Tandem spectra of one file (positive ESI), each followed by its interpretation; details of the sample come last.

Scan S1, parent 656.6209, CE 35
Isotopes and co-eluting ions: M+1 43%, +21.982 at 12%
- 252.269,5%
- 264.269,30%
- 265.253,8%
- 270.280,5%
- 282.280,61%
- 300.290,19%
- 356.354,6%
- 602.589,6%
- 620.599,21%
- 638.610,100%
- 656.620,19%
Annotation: A weak lead: Cer 40:0;O4, C40H81NO5, [M+H]+. Estimated probability 0.55. Elutes at 562 s.
Assigned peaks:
- 252.269 C17H34N+
- 264.269 C18H34N+
- 265.253 C18H33O+
- 270.280 C17H36NO+
- 282.280 C18H36NO+
- 300.290 C18H38NO2+
- 356.354 C22H46NO2+
- 602.589 C40H76NO2+ (3 H2O lost)
- 620.599 C40H78NO3+ (2 H2O lost)
- 638.610 C40H80NO4+ (H2O lost)
- 656.620 precursor

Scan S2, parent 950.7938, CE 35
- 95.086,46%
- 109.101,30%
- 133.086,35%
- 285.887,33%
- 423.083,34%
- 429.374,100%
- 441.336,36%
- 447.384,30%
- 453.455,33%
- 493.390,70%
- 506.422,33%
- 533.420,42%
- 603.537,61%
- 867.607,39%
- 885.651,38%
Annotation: A weak lead: PE 52:2, C57H110NO8P, [M+H-H2O]+. A better scan would help confirm this. Estimated probability 0.66. Elutes at 560 s.
Assigned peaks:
- 95.086 C7H11+
- 109.101 C8H13+
- 429.374 C29H49O2+
- 447.384 C29H51O3+
- 506.422 C31H56NO4+
- 603.537 C39H71O4+

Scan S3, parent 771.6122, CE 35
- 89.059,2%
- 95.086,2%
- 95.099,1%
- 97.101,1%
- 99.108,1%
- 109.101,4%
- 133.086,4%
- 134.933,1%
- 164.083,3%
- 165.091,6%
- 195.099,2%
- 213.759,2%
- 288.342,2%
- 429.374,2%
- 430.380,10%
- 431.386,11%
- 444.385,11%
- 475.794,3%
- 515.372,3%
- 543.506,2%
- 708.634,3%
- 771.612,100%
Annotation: Low-mass fragments fit 109.101 C8H13+, 97.101 C7H13+, 95.086 C7H11+, 89.059 C4H9O2+. Formula: undetermined. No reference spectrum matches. The spectrum may be mixed. Elutes at 571 s.

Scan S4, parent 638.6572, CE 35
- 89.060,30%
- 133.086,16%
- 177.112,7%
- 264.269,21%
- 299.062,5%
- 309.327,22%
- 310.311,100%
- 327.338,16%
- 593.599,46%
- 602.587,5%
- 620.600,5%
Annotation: Mass differences fit C2H7N to 593.599. Low-mass fragments fit 89.060 C4H9O2+. Formula: undetermined. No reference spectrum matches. The spectrum may be mixed. Elutes at 576 s.

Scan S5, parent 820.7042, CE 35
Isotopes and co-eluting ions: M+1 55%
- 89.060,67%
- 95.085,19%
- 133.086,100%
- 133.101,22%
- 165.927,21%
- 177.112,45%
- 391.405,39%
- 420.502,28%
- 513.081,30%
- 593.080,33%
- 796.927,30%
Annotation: Tentative composition C50H94NO7+. Elutes at 573 s.
Assigned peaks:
- 95.085 C7H11+

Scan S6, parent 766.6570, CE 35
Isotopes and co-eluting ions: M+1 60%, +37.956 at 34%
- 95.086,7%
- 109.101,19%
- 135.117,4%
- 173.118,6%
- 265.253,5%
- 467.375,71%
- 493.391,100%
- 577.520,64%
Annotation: Tentative composition C46H88NO7+. Elutes at 570 s.
Assigned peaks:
- 95.086 C7H11+
- 109.101 C8H13+
- 135.117 C10H15+
- 173.118 C9H17O3+
- 265.253 C18H33O+
- 467.375 C28H51O5+
- 493.391 C30H53O5+
- 577.520 C37H69O4+ (C9H19NO3 lost)

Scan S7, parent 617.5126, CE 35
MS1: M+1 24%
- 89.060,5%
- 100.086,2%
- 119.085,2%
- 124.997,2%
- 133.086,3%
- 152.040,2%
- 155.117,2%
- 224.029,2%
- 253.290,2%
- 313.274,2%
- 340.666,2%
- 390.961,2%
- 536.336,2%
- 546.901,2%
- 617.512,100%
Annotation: Tentative composition C37H70NaO5+. A better scan would help confirm this. Elutes at 550 s.

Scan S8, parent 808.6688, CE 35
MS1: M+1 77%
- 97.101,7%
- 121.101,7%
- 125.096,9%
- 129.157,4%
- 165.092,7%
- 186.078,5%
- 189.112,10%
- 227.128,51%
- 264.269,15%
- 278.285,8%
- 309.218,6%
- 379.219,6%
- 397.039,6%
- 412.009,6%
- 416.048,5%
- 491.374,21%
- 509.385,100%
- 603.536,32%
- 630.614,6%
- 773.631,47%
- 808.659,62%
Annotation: Mass differences fit H2O + NH3 to 773.631. Low-mass fragments fit 125.096 C8H13O+, 121.101 C9H13+, 97.101 C7H13+. Formula: undetermined. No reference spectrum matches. Elutes at 554 s.

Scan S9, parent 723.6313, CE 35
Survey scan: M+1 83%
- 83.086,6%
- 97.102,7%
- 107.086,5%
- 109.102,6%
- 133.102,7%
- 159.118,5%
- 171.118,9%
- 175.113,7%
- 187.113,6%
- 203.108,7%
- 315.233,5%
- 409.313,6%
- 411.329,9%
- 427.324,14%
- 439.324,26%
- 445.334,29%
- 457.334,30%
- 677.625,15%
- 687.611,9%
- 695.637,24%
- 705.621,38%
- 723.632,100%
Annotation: Mass differences fit H2O to 705.621, CO to 695.637, 2 H2O to 687.611, CH2O2 to 677.625. Low-mass fragments fit 109.102 C8H13+, 107.086 C8H11+, 97.102 C7H13+, 83.086 C6H11+. Formula: undetermined. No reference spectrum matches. Elutes at 578 s.

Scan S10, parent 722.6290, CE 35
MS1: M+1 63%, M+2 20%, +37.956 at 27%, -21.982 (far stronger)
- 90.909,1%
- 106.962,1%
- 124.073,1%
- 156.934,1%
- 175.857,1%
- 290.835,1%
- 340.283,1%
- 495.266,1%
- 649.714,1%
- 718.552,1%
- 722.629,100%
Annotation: The ion is C42H85NNaO6+. This ion alone may not settle the call. Elutes at 569 s.

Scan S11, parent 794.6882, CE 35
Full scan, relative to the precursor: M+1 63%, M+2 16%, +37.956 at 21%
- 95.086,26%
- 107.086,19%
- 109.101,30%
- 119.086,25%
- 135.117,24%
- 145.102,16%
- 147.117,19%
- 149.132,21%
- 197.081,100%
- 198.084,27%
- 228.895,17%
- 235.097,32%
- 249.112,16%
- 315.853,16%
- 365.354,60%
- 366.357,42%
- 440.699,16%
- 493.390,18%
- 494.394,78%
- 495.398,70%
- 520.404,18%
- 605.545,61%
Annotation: Tentative composition C48H92NO7+. Elutes at 572 s.

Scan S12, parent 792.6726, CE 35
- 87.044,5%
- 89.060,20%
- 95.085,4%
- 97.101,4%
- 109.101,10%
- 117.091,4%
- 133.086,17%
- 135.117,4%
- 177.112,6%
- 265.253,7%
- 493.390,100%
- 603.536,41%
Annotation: Tentative composition C48H90NO7+. The spectrum may be mixed. Elutes at 574 s.
Assigned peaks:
- 87.044 C4H7O2+
- 95.085 C7H11+
- 97.101 C7H13+
- 109.101 C8H13+
- 117.091 C6H13O2+
- 135.117 C10H15+
- 265.253 C18H33O+
- 493.390 C30H53O5+
- 603.536 C39H71O4+ (C9H19NO3 lost)

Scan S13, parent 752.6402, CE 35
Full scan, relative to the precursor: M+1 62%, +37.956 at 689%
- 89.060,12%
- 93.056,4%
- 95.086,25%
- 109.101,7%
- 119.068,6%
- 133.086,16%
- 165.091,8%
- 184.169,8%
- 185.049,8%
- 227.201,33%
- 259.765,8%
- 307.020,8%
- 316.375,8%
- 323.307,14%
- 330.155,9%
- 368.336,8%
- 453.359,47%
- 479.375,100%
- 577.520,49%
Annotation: Tentative composition C45H86NO7+. Elutes at 562 s.
Assigned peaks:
- 93.056 C3H9O3+
- 95.086 C7H11+
- 109.101 C8H13+
- 165.091 C10H13O2+
- 184.169 C11H22NO+
- 227.201 C14H27O2+
- 330.155 C15H24NO7+
- 453.359 C27H49O5+
- 479.375 C29H51O5+
- 577.520 C37H69O4+ (C8H17NO3 lost)

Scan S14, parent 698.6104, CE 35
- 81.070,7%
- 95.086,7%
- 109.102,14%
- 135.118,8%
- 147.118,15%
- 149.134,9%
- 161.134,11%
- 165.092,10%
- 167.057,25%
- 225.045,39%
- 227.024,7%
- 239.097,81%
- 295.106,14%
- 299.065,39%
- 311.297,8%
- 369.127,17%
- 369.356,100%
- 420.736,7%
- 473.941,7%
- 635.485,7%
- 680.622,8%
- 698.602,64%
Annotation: Low-mass fragments fit 109.102 C8H13+, 81.070 C6H9+. Formula: undetermined. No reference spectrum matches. The spectrum may be mixed. Elutes at 553 s.

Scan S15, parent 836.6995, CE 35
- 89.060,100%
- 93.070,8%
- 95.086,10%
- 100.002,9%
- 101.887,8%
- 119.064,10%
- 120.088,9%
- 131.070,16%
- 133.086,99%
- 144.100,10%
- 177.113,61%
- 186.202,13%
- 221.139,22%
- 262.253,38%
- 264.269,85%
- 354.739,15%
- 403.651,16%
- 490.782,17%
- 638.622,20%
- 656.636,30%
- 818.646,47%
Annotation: Low-mass fragments fit 131.070 C6H11O3+, 95.086 C7H11+, 93.070 C7H9+, 89.060 C4H9O2+. Formula: undetermined. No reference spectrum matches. The spectrum may be mixed. Elutes at 554 s.

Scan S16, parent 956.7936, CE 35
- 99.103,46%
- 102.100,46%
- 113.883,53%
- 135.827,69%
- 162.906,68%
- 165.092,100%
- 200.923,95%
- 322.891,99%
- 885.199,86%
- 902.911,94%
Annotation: A weak lead: HexCer 53:5;O3, C59H107NO9, [M+H-H2O]+. Some main peaks are unassigned, so the spectrum may be mixed. Elutes at 578 s.

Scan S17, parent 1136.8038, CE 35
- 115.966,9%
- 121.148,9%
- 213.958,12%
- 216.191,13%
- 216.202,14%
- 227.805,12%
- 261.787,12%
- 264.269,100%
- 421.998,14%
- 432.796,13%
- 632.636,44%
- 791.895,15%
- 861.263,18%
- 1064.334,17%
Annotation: C60H114NO18+; most likely C60H113NO18 as [M+H]+. No structure assigned. A better scan would help confirm this. Estimated probability 0.71. Elutes at 560 s.
Assigned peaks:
- 264.269 C18H34N+
- 632.636 C42H82NO2+
Chance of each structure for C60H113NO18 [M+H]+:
- CCCCCCCCCCCCCC=CC(O)C(COC1OC(CO)C(OC2OC(CO)C(OC3OC(CO)C(O)C(O)C3O)C(O)C2O)C(O)C1O)NC(=O)CCCCCCCCCCCCCCCCCCCCCCC, p=19%
- CCCCCCCCCCCCCC=CC(O)C(COC1OC(CO)C(O)C(OC2OC(CO)C(O)C(O)C2O)C1OC1OC(CO)C(O)C(O)C1O)NC(=O)CCCCCCCCCCCCCCCCCCCCCCC, p=6%
- iGb3Cer d18:1/24:0, CCCCCCCCCCCCCC=CC(O)C(COC1OC(CO)C(OC2OC(CO)C(O)C(OC3OC(CO)C(O)C(O)C3O)C2O)C(O)C1O)NC(=O)CCCCCCCCCCCCCCCCCCCCCCC, p=4%
- something else, p=71%

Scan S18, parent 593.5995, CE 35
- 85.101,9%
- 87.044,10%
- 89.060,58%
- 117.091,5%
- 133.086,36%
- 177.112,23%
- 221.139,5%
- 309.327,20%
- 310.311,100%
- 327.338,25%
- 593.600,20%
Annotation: [M+H]+ of C38H76N2O2; a weak lead is CCCCCCCCCCCCCCCCCC(=O)NCCNC(=O)CCCCCCCCCCCCCCCCC or something close to it. Class: Fatty Acyls. Estimated probability 0.64. The spectrum may be mixed. Elutes at 576 s.
Assigned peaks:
- 85.101 C6H13+
- 87.044 C4H7O2+
- 117.091 C6H13O2+
- 309.327 C20H41N2+
- 310.311 C20H40NO+
- 327.338 C20H43N2O+
- 593.600 precursor
Chance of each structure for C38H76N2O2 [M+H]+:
- CCCCCCCCCCCCCCCCCC(=O)NCCNC(=O)CCCCCCCCCCCCCCCCC, p=64%
- something else, p=36%

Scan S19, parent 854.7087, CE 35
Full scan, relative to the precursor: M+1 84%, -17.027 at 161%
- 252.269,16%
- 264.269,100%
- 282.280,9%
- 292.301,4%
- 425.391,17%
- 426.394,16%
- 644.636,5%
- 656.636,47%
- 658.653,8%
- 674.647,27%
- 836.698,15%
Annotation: Likely the lipid HexCer 44:2;O3 (C50H95NO9, [M+H]+). Estimated probability 0.86. Elutes at 579 s.
Assigned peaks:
- 252.269 C17H34N+
- 264.269 C18H34N+
- 282.280 C18H36NO+
- 292.301 C20H38N+
- 426.394 C26H52NO3+
- 644.636 C43H82NO2+
- 656.636 C44H82NO2+ (C6H14O7 lost)
- 658.653 C44H84NO2+ (C6H12O7 lost)
- 674.647 C44H84NO3+ (C6H12O6 lost)
- 836.698 C50H94NO8+ (H2O lost)

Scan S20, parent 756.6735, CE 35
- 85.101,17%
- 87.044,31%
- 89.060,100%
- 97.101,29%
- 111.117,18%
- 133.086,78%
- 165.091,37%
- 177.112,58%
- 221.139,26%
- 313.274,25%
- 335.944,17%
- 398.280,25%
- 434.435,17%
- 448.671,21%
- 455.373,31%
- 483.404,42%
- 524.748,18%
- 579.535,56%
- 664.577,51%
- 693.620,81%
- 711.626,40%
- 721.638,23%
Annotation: Tentative composition C45H90NO7+. The spectrum may be mixed. Elutes at 577 s.
Assigned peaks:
- 85.101 C6H13+
- 87.044 C4H7O2+
- 97.101 C7H13+
- 111.117 C8H15+
- 165.091 C10H13O2+
- 313.274 C19H37O3+
- 434.435 C29H56NO+
- 455.373 C27H51O5+
- 483.404 C29H55O5+
- 579.535 C37H71O4+ (C8H19NO3 lost)

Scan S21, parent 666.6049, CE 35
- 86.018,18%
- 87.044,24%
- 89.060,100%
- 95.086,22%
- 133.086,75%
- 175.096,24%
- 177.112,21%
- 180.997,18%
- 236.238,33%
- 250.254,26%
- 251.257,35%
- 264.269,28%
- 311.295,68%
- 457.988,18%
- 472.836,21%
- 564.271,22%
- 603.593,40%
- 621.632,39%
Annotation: Tentative composition C41H80NO5+. Estimated probability 0.72. The spectrum may be mixed. Elutes at 555 s.
Assigned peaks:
- 87.044 C4H7O2+
- 95.086 C7H11+
- 175.096 C8H15O4+
- 236.238 C16H30N+
- 250.254 C17H32N+
- 264.269 C18H34N+
- 311.295 C20H39O2+

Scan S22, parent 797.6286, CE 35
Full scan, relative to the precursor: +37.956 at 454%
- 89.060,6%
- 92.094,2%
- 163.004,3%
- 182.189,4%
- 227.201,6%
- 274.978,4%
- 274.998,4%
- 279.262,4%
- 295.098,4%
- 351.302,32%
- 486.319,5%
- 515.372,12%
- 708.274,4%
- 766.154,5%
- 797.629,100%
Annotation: Tentative composition C48H86NaO7+. Elutes at 571 s.
Assigned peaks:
- 227.201 C14H27O2+
- 797.629 precursor

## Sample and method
Source: Homo sapiens
Mass spectrometer: Obitrap ID-X Tribrid
Material: tibial bone
Clinical group: deceased body donor
Method: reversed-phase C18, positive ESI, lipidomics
Decomposition stage: Skeletonised
Time: 219 days post-mortem
Title: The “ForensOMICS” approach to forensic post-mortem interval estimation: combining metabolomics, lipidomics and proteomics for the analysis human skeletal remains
